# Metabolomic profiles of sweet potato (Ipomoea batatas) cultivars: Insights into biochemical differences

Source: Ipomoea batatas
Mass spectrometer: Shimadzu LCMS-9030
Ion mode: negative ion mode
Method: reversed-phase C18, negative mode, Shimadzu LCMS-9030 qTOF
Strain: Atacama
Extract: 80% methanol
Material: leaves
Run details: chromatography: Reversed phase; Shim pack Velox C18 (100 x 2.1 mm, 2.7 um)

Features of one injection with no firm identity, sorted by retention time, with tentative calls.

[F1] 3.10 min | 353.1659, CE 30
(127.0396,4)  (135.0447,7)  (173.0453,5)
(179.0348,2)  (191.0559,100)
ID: Formula candidates: C15H29O7S- 0.32. The spectrum may be mixed.

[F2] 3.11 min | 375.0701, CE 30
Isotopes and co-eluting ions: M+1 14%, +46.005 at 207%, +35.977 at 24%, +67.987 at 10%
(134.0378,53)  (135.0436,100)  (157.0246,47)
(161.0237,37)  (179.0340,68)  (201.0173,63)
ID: [M+Na-2H]- of C16H18O9, probably Chlorogenic Acid, O=C(C=Cc1ccc(O)c(O)c1)OC1CC(O)(C(=O)O)CC(O)C1O. Class: Cinnamic acids and derivatives. Another ion of the same compound would help confirm this. Confidence 0.80.
Peak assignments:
- 134.0378 = C8H6O2-•
- 135.0436 = C6H8NaO2-
- 161.0237 = C9H5O3- from *C(=O)C=Cc1ccc(O)c(O)c1
- 179.0340 = C9H7O4- caffeate
- 201.0173 = C9H6NaO4- (loss of C7H10O5)

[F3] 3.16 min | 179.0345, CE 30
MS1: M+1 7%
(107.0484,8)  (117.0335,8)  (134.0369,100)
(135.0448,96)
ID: [M-H]- of C9H8O4, probably Caffeic acid, O=C(O)C=Cc1ccc(O)c(O)c1. Confidence 0.73.
Peak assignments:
- 134.0369 = C8H6O2-•
- 135.0448 = C8H7O2- (loss of CO2)
Structure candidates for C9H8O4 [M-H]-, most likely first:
- Caffeic acid, O=C(O)C=Cc1ccc(O)c(O)c1 0.73
- other 0.27

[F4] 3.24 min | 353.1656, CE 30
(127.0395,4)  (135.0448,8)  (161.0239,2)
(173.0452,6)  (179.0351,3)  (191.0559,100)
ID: Formula candidates: C15H29O7S- 0.35. The spectrum may be mixed.

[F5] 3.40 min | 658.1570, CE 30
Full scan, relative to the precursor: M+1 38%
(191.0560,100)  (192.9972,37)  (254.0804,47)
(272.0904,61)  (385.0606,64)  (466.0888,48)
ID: Tentative composition C26H32N3O15S-. Confidence 0.66.
Peak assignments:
- 191.0560 = C7H11O6-
- 192.9972 = C9H5O3S-
- 254.0804 = C12H14O6-•
- 272.0904 = C12H16O7-•
- 466.0888 = C13H24NO15S- (loss of C13H8N2)

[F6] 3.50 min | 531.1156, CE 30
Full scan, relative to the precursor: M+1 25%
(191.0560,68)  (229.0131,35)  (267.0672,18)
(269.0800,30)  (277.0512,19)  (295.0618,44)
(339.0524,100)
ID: Likely formula C25H24O13 ([M-H]-, ion C25H23O13-).

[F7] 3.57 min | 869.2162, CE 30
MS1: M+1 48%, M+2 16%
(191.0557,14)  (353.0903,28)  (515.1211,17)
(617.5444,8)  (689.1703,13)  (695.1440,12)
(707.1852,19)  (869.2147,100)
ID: Likely formula C41H42O21 ([M-H]-, ion C41H41O21-). Confidence 0.78.
Peak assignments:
- 191.0557 = C7H11O6-
- 515.1211 = C25H23O12-
- 689.1703 = C32H33O17- (loss of C9H8O4)
- 695.1440 = C30H31O19- (loss of C11H10O2)
- 707.1852 = C32H35O18- (loss of C9H6O3)
- 869.2147 = C41H41O21- (precursor)

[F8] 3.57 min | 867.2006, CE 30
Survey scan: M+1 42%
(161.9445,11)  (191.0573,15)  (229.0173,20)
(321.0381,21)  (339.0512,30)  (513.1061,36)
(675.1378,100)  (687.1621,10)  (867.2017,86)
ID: Tentative composition C41H39O21-. Confidence 0.60.
Peak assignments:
- 339.0512 = C18H11O7-
- 675.1378 = C34H27O15- (loss of C7H12O6)
- 867.2017 = C41H39O21- (precursor)

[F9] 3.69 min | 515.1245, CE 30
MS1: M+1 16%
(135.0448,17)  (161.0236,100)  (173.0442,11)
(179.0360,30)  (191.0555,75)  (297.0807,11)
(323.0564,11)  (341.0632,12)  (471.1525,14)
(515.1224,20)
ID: No annotation.

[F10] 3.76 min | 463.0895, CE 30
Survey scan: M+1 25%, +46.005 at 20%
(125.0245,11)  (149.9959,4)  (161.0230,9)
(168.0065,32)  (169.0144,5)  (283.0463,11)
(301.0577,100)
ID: Tentative composition C21H19O12-. Confidence 0.83.
Peak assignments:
- 125.0245 = C6H5O3-
- 168.0065 = C7H4O5-•
- 169.0144 = C7H5O5-
- 283.0463 = C12H11O8- (loss of C9H8O4)
- 301.0577 = C12H13O9- (loss of C9H6O3)

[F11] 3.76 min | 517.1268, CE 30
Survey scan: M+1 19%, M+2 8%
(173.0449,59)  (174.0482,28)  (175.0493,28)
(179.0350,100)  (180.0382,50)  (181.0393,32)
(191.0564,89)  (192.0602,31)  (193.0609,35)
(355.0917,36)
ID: [M-H]- of C25H24O12; best candidate, uncertain: 3,4-di-O-caffeoylquinic acid, O=C(C=Cc1ccc(O)c(O)c1)OC1CC(O)(C(=O)O)CC(O)C1OC(=O)C=Cc1ccc(O)c(O)c1. Class: Organooxygen compounds. The selected precursor is its M+2 isotope peak. Confidence 0.70.

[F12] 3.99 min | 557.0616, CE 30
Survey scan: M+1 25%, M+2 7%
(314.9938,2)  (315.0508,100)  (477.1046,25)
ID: Likely formula C22H22O15S ([M-H]-, ion C22H21O15S-). Confidence 0.87.
Peak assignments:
- 315.0508 = C16H11O7-
- 477.1046 = C22H21O12- (loss of SO3)

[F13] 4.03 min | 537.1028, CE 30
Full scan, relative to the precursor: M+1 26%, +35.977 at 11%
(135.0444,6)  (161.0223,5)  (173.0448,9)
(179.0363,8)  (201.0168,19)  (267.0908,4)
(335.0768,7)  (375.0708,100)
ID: [M+Na-2H]- of C25H24O12, probably 3,4-di-O-caffeoylquinic acid, O=C(C=Cc1ccc(O)c(O)c1)OC1CC(O)(C(=O)O)CC(O)C1OC(=O)C=Cc1ccc(O)c(O)c1. Class: Organooxygen compounds. Another ion of the same compound would help confirm this. Confidence 0.72.
Peak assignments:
- 135.0444 = C8H7O2- from *C=Cc1ccc(O)c(O)c1
- 161.0223 = C7H6NaO3-
- 173.0448 = C7H9O5-
- 201.0168 = C9H6NaO4-
- 335.0768 = C16H15O8-

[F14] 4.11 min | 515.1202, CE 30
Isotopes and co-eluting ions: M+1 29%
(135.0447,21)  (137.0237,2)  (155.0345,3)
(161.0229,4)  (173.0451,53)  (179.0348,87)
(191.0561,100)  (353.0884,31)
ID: [M-H]- of C25H24O12, probably 3,4-di-O-caffeoylquinic acid, O=C(C=Cc1ccc(O)c(O)c1)OC1CC(O)(C(=O)O)CC(O)C1OC(=O)C=Cc1ccc(O)c(O)c1. Class: Organooxygen compounds. Confidence 0.70.
Peak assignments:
- 135.0447 = C8H7O2- from *C=Cc1ccc(O)c(O)c1
- 173.0451 = C7H9O5-
- 179.0348 = C9H7O4- caffeate
- 191.0561 = C7H11O6- quinate
- 353.0884 = C16H17O9- (loss of C9H6O3)
Structure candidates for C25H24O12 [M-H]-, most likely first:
- 3,4-di-O-caffeoylquinic acid, O=C(C=Cc1ccc(O)c(O)c1)OC1CC(O)(C(=O)O)CC(O)C1OC(=O)C=Cc1ccc(O)c(O)c1 0.70
- Isochlorogenic acid A, O=C(C=Cc1ccc(O)c(O)c1)OC1CC(O)(C(=O)O)CC(OC(=O)C=Cc2ccc(O)c(O)c2)C1O 0.05
- other 0.25

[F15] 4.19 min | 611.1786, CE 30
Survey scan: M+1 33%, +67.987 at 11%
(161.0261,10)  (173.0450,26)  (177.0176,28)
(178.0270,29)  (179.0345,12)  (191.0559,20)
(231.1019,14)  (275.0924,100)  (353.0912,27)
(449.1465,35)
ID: Formula candidates: C32H27N4O9- 0.09.

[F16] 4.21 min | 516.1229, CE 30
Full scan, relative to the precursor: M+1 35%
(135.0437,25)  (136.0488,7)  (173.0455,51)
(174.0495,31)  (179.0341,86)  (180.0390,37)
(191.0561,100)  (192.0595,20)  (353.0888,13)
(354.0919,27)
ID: [M-H]- of C25H24O12, probably 3,4-di-O-caffeoylquinic acid, O=C(C=Cc1ccc(O)c(O)c1)OC1CC(O)(C(=O)O)CC(O)C1OC(=O)C=Cc1ccc(O)c(O)c1. Class: Organooxygen compounds. The selected precursor is its M+1 isotope peak. Confidence 0.74.

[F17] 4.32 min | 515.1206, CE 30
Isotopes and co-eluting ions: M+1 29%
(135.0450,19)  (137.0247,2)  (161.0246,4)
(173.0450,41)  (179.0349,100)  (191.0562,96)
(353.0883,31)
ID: [M-H]- of C25H24O12, probably 3,4-di-O-caffeoylquinic acid, O=C(C=Cc1ccc(O)c(O)c1)OC1CC(O)(C(=O)O)CC(O)C1OC(=O)C=Cc1ccc(O)c(O)c1. Class: Organooxygen compounds. Confidence 0.70.
Peak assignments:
- 135.0450 = C8H7O2- from *C=Cc1ccc(O)c(O)c1
- 173.0450 = C7H9O5-
- 179.0349 = C9H7O4- caffeate
- 191.0562 = C7H11O6- quinate
- 353.0883 = C16H17O9- (loss of C9H6O3)
Structure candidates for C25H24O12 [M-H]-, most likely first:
- 3,4-di-O-caffeoylquinic acid, O=C(C=Cc1ccc(O)c(O)c1)OC1CC(O)(C(=O)O)CC(O)C1OC(=O)C=Cc1ccc(O)c(O)c1 0.70
- Isochlorogenic acid A, O=C(C=Cc1ccc(O)c(O)c1)OC1CC(O)(C(=O)O)CC(OC(=O)C=Cc2ccc(O)c(O)c2)C1O 0.05
- other 0.25

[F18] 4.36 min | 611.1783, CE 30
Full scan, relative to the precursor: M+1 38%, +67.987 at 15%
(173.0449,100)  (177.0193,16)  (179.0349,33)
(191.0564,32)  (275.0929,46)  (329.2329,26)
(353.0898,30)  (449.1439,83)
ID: Tentative composition C31H31O13-. Confidence 0.59.
Peak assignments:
- 173.0449 = C7H9O5-
- 177.0193 = C9H5O4-
- 179.0349 = C9H7O4-
- 191.0564 = C7H11O6-
- 275.0929 = C15H15O5-
- 449.1439 = C22H25O10- (loss of C9H6O3)

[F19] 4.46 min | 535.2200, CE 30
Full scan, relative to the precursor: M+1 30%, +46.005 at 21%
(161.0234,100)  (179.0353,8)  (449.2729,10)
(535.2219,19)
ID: Tentative composition C27H35O11-. A better scan would help confirm this. Confidence 0.80.
Peak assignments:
- 161.0234 = C9H5O3-
- 179.0353 = C9H7O4-
- 535.2219 = C27H35O11- (precursor)

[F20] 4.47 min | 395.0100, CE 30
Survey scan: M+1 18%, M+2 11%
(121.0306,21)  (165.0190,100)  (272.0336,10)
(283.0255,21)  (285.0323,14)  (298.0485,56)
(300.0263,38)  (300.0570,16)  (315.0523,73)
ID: Tentative composition C16H11O10S-. Confidence 0.78.
Peak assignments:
- 165.0190 = C8H5O4-
- 272.0336 = C14H8O6-•
- 298.0485 = C16H10O6-•
- 300.0263 = C15H8O7-•
- 315.0523 = C16H11O7- (loss of SO3)

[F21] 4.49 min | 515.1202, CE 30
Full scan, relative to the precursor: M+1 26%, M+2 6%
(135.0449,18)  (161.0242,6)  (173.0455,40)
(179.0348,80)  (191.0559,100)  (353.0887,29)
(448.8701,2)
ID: [M-H]- of C25H24O12, probably 3,4-di-O-caffeoylquinic acid, O=C(C=Cc1ccc(O)c(O)c1)OC1CC(O)(C(=O)O)CC(O)C1OC(=O)C=Cc1ccc(O)c(O)c1. Class: Organooxygen compounds. Confidence 0.70.
Peak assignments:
- 135.0449 = C8H7O2- from *C=Cc1ccc(O)c(O)c1
- 161.0242 = C9H5O3- from *C(=O)C=Cc1ccc(O)c(O)c1
- 173.0455 = C7H9O5-
- 179.0348 = C9H7O4- caffeate
- 191.0559 = C7H11O6- quinate
- 353.0887 = C16H17O9- (loss of C9H6O3)
Structure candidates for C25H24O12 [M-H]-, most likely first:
- 3,4-di-O-caffeoylquinic acid, O=C(C=Cc1ccc(O)c(O)c1)OC1CC(O)(C(=O)O)CC(O)C1OC(=O)C=Cc1ccc(O)c(O)c1 0.70
- Isochlorogenic acid A, O=C(C=Cc1ccc(O)c(O)c1)OC1CC(O)(C(=O)O)CC(OC(=O)C=Cc2ccc(O)c(O)c2)C1O 0.05
- other 0.25

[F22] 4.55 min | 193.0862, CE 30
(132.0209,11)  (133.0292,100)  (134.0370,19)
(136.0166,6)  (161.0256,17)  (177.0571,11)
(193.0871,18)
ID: Likely formula C11H14O3 ([M-H]-, ion C11H13O3-). Confidence 0.78. The spectrum may be mixed.
Peak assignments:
- 133.0292 = C8H5O2- (loss of C3H8O)
- 134.0370 = C8H6O2-•
- 193.0871 = C11H13O3- (precursor)

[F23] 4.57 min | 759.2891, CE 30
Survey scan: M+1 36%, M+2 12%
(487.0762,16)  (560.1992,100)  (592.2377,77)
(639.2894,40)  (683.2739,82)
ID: Formula candidates: C39H43N4O12- 0.13.

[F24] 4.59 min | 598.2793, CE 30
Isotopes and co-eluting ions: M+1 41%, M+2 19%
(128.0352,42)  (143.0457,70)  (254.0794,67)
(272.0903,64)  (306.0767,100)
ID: Tentative composition C28H44N3O9S-. A better scan would help confirm this. Confidence 0.69.
Peak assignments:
- 128.0352 = C5H6NO3-
- 143.0457 = C5H7N2O3-
- 254.0794 = C12H14O6-•
- 272.0903 = C12H16O7-•

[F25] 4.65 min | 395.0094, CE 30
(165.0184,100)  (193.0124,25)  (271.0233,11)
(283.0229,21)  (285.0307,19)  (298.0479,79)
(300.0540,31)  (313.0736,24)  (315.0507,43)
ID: Tentative composition C16H11O10S-. Confidence 0.78.
Peak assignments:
- 165.0184 = C8H5O4-
- 298.0479 = C16H10O6-•
- 315.0507 = C16H11O7- (loss of SO3)

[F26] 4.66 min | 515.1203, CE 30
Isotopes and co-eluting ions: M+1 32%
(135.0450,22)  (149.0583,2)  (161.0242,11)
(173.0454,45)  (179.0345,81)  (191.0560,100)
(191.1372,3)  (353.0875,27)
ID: [M-H]- of C25H24O12, probably 3,4-di-O-caffeoylquinic acid, O=C(C=Cc1ccc(O)c(O)c1)OC1CC(O)(C(=O)O)CC(O)C1OC(=O)C=Cc1ccc(O)c(O)c1. Class: Organooxygen compounds. Confidence 0.70.
Peak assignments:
- 135.0450 = C8H7O2- from *C=Cc1ccc(O)c(O)c1
- 161.0242 = C9H5O3- from *C(=O)C=Cc1ccc(O)c(O)c1
- 173.0454 = C7H9O5-
- 179.0345 = C9H7O4- caffeate
- 191.0560 = C7H11O6- quinate
- 353.0875 = C16H17O9- (loss of C9H6O3)
Structure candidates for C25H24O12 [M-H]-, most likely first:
- 3,4-di-O-caffeoylquinic acid, O=C(C=Cc1ccc(O)c(O)c1)OC1CC(O)(C(=O)O)CC(O)C1OC(=O)C=Cc1ccc(O)c(O)c1 0.70
- Isochlorogenic acid A, O=C(C=Cc1ccc(O)c(O)c1)OC1CC(O)(C(=O)O)CC(OC(=O)C=Cc2ccc(O)c(O)c2)C1O 0.05
- other 0.25

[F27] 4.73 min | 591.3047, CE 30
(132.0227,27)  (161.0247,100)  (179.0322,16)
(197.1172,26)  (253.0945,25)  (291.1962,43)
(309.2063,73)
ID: Tentative composition C28H47O13-. Confidence 0.83. The spectrum may be mixed.
Peak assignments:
- 161.0247 = C9H5O3-
- 291.1962 = C18H27O3-
- 309.2063 = C18H29O4-

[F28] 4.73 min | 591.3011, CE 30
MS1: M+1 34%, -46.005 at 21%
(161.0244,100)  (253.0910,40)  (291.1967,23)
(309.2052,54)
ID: Tentative composition C28H47O13-. A better scan would help confirm this. Confidence 0.80.
Peak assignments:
- 161.0244 = C9H5O3-
- 291.1967 = C18H27O3-

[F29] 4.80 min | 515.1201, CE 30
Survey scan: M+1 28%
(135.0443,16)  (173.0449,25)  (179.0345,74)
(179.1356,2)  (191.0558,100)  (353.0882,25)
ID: [M-H]- of C25H24O12, probably 3,4-di-O-caffeoylquinic acid, O=C(C=Cc1ccc(O)c(O)c1)OC1CC(O)(C(=O)O)CC(O)C1OC(=O)C=Cc1ccc(O)c(O)c1. Class: Organooxygen compounds. Confidence 0.70.
Peak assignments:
- 135.0443 = C8H7O2- from *C=Cc1ccc(O)c(O)c1
- 173.0449 = C7H9O5-
- 179.0345 = C9H7O4- caffeate
- 191.0558 = C7H11O6- quinate
- 353.0882 = C16H17O9- (loss of C9H6O3)
Structure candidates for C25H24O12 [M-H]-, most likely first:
- 3,4-di-O-caffeoylquinic acid, O=C(C=Cc1ccc(O)c(O)c1)OC1CC(O)(C(=O)O)CC(O)C1OC(=O)C=Cc1ccc(O)c(O)c1 0.70
- Isochlorogenic acid A, O=C(C=Cc1ccc(O)c(O)c1)OC1CC(O)(C(=O)O)CC(OC(=O)C=Cc2ccc(O)c(O)c2)C1O 0.05
- other 0.25

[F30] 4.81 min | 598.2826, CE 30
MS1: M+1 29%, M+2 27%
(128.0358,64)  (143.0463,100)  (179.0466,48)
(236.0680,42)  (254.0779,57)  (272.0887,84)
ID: Tentative composition C28H44N3O9S-. Class: Carboxylic acids and derivatives. Confidence 0.73.
Peak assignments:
- 128.0358 = C5H6NO3-
- 143.0463 = C5H7N2O3-
- 179.0466 = C8H7N2O3-
- 236.0680 = C10H10N3O4-
- 254.0779 = C10H12N3O5-
- 272.0887 = C10H14N3O6-

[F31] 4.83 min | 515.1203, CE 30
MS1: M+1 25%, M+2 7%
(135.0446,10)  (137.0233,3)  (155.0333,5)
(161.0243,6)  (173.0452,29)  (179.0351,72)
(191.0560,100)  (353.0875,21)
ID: [M-H]- of C25H24O12, probably 3,4-di-O-caffeoylquinic acid, O=C(C=Cc1ccc(O)c(O)c1)OC1CC(O)(C(=O)O)CC(O)C1OC(=O)C=Cc1ccc(O)c(O)c1. Class: Organooxygen compounds. Confidence 0.70.
Peak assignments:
- 135.0446 = C8H7O2- from *C=Cc1ccc(O)c(O)c1
- 161.0243 = C9H5O3- from *C(=O)C=Cc1ccc(O)c(O)c1
- 173.0452 = C7H9O5-
- 179.0351 = C9H7O4- caffeate
- 191.0560 = C7H11O6- quinate
- 353.0875 = C16H17O9- (loss of C9H6O3)
Structure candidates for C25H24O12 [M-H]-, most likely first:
- 3,4-di-O-caffeoylquinic acid, O=C(C=Cc1ccc(O)c(O)c1)OC1CC(O)(C(=O)O)CC(O)C1OC(=O)C=Cc1ccc(O)c(O)c1 0.70
- Isochlorogenic acid A, O=C(C=Cc1ccc(O)c(O)c1)OC1CC(O)(C(=O)O)CC(OC(=O)C=Cc2ccc(O)c(O)c2)C1O 0.05
- other 0.25

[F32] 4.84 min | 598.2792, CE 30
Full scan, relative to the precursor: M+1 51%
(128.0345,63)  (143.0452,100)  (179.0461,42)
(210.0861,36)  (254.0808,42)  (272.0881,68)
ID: Tentative composition C28H44N3O9S-. Class: Carboxylic acids and derivatives. Confidence 0.73.
Peak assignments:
- 128.0345 = C5H6NO3-
- 179.0461 = C8H7N2O3-
- 254.0808 = C7H16N3O5S-
- 272.0881 = C10H14N3O6-

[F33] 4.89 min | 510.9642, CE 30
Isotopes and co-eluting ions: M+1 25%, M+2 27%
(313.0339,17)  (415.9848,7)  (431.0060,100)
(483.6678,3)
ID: Tentative composition C17H12NaO13S2-. Another ion of the same compound would help confirm this. Confidence 0.70.
Peak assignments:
- 431.0060 = C17H12NaO10S- (loss of SO3)

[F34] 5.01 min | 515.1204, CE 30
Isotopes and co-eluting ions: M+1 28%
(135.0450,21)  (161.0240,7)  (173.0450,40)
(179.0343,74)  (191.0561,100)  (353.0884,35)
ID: [M-H]- of C25H24O12, probably 3,4-di-O-caffeoylquinic acid, O=C(C=Cc1ccc(O)c(O)c1)OC1CC(O)(C(=O)O)CC(O)C1OC(=O)C=Cc1ccc(O)c(O)c1. Class: Organooxygen compounds. Confidence 0.70.
Peak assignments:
- 135.0450 = C8H7O2- from *C=Cc1ccc(O)c(O)c1
- 161.0240 = C9H5O3- from *C(=O)C=Cc1ccc(O)c(O)c1
- 173.0450 = C7H9O5-
- 179.0343 = C9H7O4- caffeate
- 191.0561 = C7H11O6- quinate
- 353.0884 = C16H17O9- (loss of C9H6O3)
Structure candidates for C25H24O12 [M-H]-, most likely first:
- 3,4-di-O-caffeoylquinic acid, O=C(C=Cc1ccc(O)c(O)c1)OC1CC(O)(C(=O)O)CC(O)C1OC(=O)C=Cc1ccc(O)c(O)c1 0.70
- Isochlorogenic acid A, O=C(C=Cc1ccc(O)c(O)c1)OC1CC(O)(C(=O)O)CC(OC(=O)C=Cc2ccc(O)c(O)c2)C1O 0.05
- other 0.25
